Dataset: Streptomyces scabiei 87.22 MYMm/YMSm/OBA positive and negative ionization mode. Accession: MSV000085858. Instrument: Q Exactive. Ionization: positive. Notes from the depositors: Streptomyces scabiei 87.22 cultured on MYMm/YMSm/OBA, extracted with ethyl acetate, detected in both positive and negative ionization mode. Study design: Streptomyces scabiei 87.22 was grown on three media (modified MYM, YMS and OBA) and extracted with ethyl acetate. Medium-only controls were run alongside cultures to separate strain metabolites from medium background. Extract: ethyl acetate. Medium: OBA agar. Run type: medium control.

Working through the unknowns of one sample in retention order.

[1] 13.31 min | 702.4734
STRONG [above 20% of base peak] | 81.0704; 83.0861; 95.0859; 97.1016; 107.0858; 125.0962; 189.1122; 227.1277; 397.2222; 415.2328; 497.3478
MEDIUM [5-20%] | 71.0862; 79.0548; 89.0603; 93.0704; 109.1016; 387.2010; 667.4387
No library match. Formula: undetermined. Mass differences fit H2O + NH3 to 667.4387. Fragments with one fitting formula: 125.0962 C8H13O+, 109.1016 C8H13+, 107.0858 C8H11+, 97.1016 C7H13+, 95.0859 C7H11+, 93.0704 C7H9+, 89.0603 C4H9O2+, 83.0861 C6H11+, 81.0704 C6H9+, 79.0548 C6H7+. Commonly read as 89.0603 (polyethylene glycol unit), though other structures fit.

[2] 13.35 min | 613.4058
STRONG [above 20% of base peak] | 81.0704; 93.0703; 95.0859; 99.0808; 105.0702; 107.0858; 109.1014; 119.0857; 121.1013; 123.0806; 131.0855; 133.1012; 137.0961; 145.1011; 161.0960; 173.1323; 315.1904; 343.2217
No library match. Formula: undetermined. Fragments with one fitting formula: 173.1323 C13H17+, 161.0960 C11H13O+, 145.1011 C11H13+, 137.0961 C9H13O+, 133.1012 C10H13+, 131.0855 C10H11+, 123.0806 C8H11O+, 121.1013 C9H13+, 119.0857 C9H11+, 109.1014 C8H13+, 107.0858 C8H11+, 105.0702 C8H9+, 99.0808 C6H11O+, 95.0859 C7H11+, 93.0703 C7H9+, 81.0704 C6H9+.

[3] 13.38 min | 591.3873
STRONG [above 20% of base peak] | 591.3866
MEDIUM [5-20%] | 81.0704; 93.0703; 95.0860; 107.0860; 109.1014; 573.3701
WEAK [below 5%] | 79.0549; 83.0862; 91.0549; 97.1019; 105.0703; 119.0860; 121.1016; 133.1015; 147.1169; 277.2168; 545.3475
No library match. Formula: undetermined. Mass differences fit C2H6O to 545.3475. Fragments with one fitting formula: 147.1169 C11H15+, 133.1015 C10H13+, 121.1016 C9H13+, 119.0860 C9H11+, 109.1014 C8H13+, 107.0860 C8H11+, 105.0703 C8H9+, 95.0860 C7H11+, 93.0703 C7H9+, 91.0549 C7H7+, 81.0704 C6H9+, 79.0549 C6H7+. Commonly read as 91.0549 (benzyl or tropylium), though other structures fit.

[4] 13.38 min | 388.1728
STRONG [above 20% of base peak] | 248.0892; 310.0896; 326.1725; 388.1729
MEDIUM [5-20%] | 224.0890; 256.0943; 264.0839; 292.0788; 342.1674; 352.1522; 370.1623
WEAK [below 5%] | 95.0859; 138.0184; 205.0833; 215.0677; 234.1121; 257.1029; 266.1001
Ion formula C19H27NNaO6+; adduct and structure open. (p = 0.97).
Peaks:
- m/z 388.1729 C19H27NNaO6+ precursor
- m/z 370.1623 C19H25NNaO5+ (H2O lost)
- m/z 342.1674 C18H25NNaO4+ (CH2O2 lost)
- m/z 326.1725 C18H25NNaO3+ (CH2O3 lost)
- m/z 292.0788 C12H15NNaO6+ (C7H12 lost)
- m/z 264.0839 C11H15NNaO5+
- m/z 256.0943 C13H15NNaO3+
- m/z 248.0892 C11H15NNaO4+
- m/z 224.0890 C9H15NNaO4+
- m/z 215.0677 C11H12NaO3+
- m/z 138.0184 C6H4NO3+

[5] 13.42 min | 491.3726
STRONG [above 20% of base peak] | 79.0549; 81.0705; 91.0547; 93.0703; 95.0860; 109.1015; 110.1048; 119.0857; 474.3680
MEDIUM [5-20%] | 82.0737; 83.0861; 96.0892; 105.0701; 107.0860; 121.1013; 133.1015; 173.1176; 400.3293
Ion formula probably C30H51O5+. (p = 0.78).
Peaks:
- m/z 173.1176 C9H17O3+
- m/z 133.1015 C10H13+
- m/z 121.1013 C9H13+
- m/z 119.0857 C9H11+
- m/z 109.1015 C8H13+
- m/z 107.0860 C8H11+
- m/z 105.0701 C8H9+
- m/z 95.0860 C7H11+
- m/z 93.0703 C7H9+
- m/z 91.0547 C7H7+
- m/z 83.0861 C6H11+
- m/z 81.0705 C6H9+
- m/z 79.0549 C6H7+

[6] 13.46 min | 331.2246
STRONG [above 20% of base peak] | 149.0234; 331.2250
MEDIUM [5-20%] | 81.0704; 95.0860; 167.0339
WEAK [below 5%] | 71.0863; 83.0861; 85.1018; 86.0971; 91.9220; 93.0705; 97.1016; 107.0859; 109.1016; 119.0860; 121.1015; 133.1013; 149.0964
Ion formula probably C19H32NaO3+.

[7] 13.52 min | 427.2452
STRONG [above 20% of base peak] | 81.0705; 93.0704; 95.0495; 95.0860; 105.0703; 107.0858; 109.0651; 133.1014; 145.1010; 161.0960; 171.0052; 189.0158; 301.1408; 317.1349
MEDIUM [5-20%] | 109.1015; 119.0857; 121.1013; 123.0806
Ion formula probably C24H36NaO5+. (p = 0.59).
Peaks:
- m/z 301.1408 C16H22NaO4+
- m/z 189.0158 C8H6NaO4+
- m/z 161.0960 C11H13O+
- m/z 145.1010 C11H13+
- m/z 133.1014 C10H13+
- m/z 123.0806 C8H11O+
- m/z 121.1013 C9H13+
- m/z 119.0857 C9H11+
- m/z 109.1015 C8H13+
- m/z 109.0651 C7H9O+
- m/z 107.0858 C8H11+
- m/z 105.0703 C8H9+
- m/z 95.0860 C7H11+
- m/z 95.0495 C6H7O+
- m/z 93.0704 C7H9+
- m/z 81.0705 C6H9+

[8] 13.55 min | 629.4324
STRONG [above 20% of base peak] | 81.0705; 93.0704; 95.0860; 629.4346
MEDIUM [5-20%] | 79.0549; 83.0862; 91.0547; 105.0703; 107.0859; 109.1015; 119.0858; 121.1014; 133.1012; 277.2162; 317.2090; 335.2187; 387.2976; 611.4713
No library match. Formula: undetermined. Fragments with one fitting formula: 133.1012 C10H13+, 121.1014 C9H13+, 119.0858 C9H11+, 109.1015 C8H13+, 107.0859 C8H11+, 105.0703 C8H9+, 95.0860 C7H11+, 93.0704 C7H9+, 91.0547 C7H7+, 81.0705 C6H9+, 79.0549 C6H7+. Commonly read as 91.0547 (benzyl or tropylium), though other structures fit.
